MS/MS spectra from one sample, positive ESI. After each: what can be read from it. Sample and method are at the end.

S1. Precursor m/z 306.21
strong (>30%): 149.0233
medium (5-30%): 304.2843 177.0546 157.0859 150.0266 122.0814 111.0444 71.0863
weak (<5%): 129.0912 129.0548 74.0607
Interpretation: Low-mass fragments fit 122.0814 C4H12NO3+, 71.0863 C5H11+. Elutes at 1608 s.

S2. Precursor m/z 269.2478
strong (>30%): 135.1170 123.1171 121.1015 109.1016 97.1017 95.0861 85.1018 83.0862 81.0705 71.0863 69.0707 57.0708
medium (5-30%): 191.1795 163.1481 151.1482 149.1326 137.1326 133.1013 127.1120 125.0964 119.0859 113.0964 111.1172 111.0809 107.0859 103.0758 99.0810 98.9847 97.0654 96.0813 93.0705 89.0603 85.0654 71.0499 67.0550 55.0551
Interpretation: Low-mass fragments fit 151.1482 C11H19+, 137.1326 C10H17+, 127.1120 C8H15O+, 125.0964 C8H13O+, 123.1171 C9H15+, 113.0964 C7H13O+, 111.1172 C8H15+, 111.0809 C7H11O+, 109.1016 C8H13+, 103.0758 C5H11O2+, 99.0810 C6H11O+, 97.1017 C7H13+, 97.0654 C6H9O+, 95.0861 C7H11+, 89.0603 C4H9O2+, 85.1018 C6H13+, 85.0654 C5H9O+, 83.0862 C6H11+, 81.0705 C6H9+, 71.0863 C5H11+, 71.0499 C4H7O+, 69.0707 C5H9+, 67.0550 C5H7+. Possible markers: 89.0603 (polyethylene glycol unit). Elutes at 1609 s.

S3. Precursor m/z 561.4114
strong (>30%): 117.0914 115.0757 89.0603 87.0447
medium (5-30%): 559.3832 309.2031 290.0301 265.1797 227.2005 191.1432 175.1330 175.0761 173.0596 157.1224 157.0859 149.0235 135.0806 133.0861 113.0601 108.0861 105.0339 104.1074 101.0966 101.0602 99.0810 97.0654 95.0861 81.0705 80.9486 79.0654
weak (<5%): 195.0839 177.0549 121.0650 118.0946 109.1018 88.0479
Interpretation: Low-mass fragments fit 117.0914 C6H13O2+, 115.0757 C6H11O2+, 113.0601 C6H9O2+, 104.1074 C5H14NO+, 101.0966 C6H13O+, 101.0602 C5H9O2+, 99.0810 C6H11O+, 97.0654 C6H9O+, 95.0861 C7H11+, 89.0603 C4H9O2+, 87.0447 C4H7O2+, 81.0705 C6H9+. Possible markers: 89.0603 (polyethylene glycol unit). Elutes at 1609 s.

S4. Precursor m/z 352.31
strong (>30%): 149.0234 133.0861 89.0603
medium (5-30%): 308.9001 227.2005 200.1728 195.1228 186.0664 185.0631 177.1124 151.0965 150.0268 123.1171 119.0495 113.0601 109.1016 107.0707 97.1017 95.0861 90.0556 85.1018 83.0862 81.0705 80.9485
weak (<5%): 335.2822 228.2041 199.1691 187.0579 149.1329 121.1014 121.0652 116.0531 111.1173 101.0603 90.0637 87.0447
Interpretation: Low-mass fragments fit 123.1171 C9H15+, 113.0601 C6H9O2+, 109.1016 C8H13+, 107.0707 C4H11O3+, 97.1017 C7H13+, 95.0861 C7H11+, 90.0556 C3H8NO2+, 89.0603 C4H9O2+, 85.1018 C6H13+, 83.0862 C6H11+, 81.0705 C6H9+. Possible markers: 89.0603 (polyethylene glycol unit). Elutes at 1609 s.

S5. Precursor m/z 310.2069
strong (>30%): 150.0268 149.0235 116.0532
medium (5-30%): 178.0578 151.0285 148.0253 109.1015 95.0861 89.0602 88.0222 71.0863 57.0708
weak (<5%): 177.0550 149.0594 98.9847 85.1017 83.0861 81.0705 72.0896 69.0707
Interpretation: Low-mass fragments fit 109.1015 C8H13+, 95.0861 C7H11+, 89.0602 C4H9O2+, 71.0863 C5H11+. Elutes at 1611 s.

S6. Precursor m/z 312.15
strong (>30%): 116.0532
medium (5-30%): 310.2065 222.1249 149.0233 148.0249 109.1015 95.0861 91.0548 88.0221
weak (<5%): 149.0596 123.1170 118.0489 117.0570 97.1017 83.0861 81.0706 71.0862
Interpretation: Low-mass fragments fit 109.1015 C8H13+, 95.0861 C7H11+, 91.0548 C7H7+. Possible markers: 91.0548 (benzyl or tropylium). Elutes at 1611 s.

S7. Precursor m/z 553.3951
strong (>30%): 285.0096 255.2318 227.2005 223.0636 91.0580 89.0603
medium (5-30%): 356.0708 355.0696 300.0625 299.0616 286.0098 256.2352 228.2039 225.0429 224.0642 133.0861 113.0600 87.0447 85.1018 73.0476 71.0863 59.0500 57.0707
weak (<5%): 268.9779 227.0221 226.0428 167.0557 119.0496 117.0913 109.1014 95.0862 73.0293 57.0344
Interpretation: Low-mass fragments fit 113.0600 C6H9O2+, 89.0603 C4H9O2+, 87.0447 C4H7O2+, 85.1018 C6H13+, 71.0863 C5H11+, 59.0500 C3H7O+, 57.0707 C4H9+. Possible markers: 89.0603 (polyethylene glycol unit). Elutes at 1612 s.

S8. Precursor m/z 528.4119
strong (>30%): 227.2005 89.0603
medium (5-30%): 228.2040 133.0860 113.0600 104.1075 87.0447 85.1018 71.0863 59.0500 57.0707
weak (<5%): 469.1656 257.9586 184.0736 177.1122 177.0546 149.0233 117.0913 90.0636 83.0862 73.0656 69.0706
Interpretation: Low-mass fragments fit 113.0600 C6H9O2+, 104.1075 C5H14NO+, 89.0603 C4H9O2+, 87.0447 C4H7O2+, 85.1018 C6H13+, 71.0863 C5H11+, 59.0500 C3H7O+. Possible markers: 89.0603 (polyethylene glycol unit). Elutes at 1613 s.

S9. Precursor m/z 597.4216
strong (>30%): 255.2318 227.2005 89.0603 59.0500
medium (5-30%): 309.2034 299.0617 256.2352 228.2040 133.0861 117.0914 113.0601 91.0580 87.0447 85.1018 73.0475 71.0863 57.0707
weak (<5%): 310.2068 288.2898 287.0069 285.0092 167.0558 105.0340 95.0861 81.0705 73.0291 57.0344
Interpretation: Low-mass fragments fit 117.0914 C6H13O2+, 113.0601 C6H9O2+, 89.0603 C4H9O2+, 87.0447 C4H7O2+, 85.1018 C6H13+, 71.0863 C5H11+, 59.0500 C3H7O+. Possible markers: 89.0603 (polyethylene glycol unit). Elutes at 1613 s.

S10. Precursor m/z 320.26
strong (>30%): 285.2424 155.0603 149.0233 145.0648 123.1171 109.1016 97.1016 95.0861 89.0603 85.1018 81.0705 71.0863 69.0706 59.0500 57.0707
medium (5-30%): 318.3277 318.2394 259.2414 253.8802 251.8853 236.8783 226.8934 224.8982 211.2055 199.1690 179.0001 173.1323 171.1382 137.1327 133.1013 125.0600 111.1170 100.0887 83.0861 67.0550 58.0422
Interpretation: Low-mass fragments fit 137.1327 C10H17+, 125.0600 C7H9O2+, 123.1171 C9H15+, 111.1170 C8H15+, 109.1016 C8H13+, 97.1016 C7H13+, 95.0861 C7H11+, 89.0603 C4H9O2+, 85.1018 C6H13+, 83.0861 C6H11+, 81.0705 C6H9+, 71.0863 C5H11+, 69.0706 C5H9+, 67.0550 C5H7+, 59.0500 C3H7O+. Possible markers: 89.0603 (polyethylene glycol unit). Elutes at 1613 s.

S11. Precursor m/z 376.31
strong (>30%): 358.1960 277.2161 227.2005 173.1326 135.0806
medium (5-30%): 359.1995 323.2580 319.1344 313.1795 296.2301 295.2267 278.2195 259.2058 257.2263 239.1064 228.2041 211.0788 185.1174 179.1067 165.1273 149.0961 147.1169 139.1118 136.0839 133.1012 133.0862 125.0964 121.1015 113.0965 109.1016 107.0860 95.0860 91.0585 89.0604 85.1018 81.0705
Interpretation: Low-mass fragments fit 173.1326 C13H17+, 147.1169 C11H15+, 125.0964 C8H13O+, 121.1015 C9H13+, 113.0965 C7H13O+, 109.1016 C8H13+, 107.0860 C8H11+, 95.0860 C7H11+, 89.0604 C4H9O2+, 85.1018 C6H13+, 81.0705 C6H9+. Possible markers: 89.0604 (polyethylene glycol unit). Elutes at 1614 s.

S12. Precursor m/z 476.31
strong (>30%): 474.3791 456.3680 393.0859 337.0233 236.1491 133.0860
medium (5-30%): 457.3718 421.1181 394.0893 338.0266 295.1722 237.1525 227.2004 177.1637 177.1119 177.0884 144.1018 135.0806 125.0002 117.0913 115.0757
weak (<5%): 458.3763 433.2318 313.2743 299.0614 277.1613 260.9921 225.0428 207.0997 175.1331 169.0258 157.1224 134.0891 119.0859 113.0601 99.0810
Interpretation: Low-mass fragments fit 117.0913 C6H13O2+, 115.0757 C6H11O2+. Elutes at 1614 s.

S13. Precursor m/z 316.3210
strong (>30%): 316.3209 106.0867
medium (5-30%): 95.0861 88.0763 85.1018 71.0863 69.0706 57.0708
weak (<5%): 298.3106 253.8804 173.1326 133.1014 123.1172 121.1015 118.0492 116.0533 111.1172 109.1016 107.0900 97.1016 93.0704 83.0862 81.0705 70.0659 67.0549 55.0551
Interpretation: Low-mass fragments fit 109.1016 C8H13+, 106.0867 C4H12NO2+, 97.1016 C7H13+, 95.0861 C7H11+, 88.0763 C4H10NO+, 85.1018 C6H13+, 83.0862 C6H11+, 81.0705 C6H9+, 71.0863 C5H11+, 70.0659 C4H8N+, 69.0706 C5H9+, 67.0549 C5H7+. Elutes at 1616 s.

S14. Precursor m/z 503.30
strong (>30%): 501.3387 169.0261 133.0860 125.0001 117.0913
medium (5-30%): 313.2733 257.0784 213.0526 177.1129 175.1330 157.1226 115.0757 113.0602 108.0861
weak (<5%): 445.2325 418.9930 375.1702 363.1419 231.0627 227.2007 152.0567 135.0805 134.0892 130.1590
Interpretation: Low-mass fragments fit 117.0913 C6H13O2+, 115.0757 C6H11O2+, 113.0602 C6H9O2+. Elutes at 1616 s.

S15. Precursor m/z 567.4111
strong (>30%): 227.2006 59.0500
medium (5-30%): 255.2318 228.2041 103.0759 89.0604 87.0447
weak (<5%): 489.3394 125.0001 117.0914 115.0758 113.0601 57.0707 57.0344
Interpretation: Low-mass fragments fit 103.0759 C5H11O2+, 89.0604 C4H9O2+, 87.0447 C4H7O2+, 59.0500 C3H7O+. Elutes at 1617 s.

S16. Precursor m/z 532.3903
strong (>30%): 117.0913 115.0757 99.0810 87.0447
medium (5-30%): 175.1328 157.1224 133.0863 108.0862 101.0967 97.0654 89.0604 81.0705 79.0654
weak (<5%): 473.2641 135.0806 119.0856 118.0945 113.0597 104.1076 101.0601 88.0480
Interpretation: Low-mass fragments fit 117.0913 C6H13O2+, 115.0757 C6H11O2+, 101.0967 C6H13O+, 99.0810 C6H11O+, 97.0654 C6H9O+, 89.0604 C4H9O2+, 87.0447 C4H7O2+, 81.0705 C6H9+. Elutes at 1617 s.

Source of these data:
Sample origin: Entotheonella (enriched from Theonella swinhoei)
MS platform: Q Exactive
Study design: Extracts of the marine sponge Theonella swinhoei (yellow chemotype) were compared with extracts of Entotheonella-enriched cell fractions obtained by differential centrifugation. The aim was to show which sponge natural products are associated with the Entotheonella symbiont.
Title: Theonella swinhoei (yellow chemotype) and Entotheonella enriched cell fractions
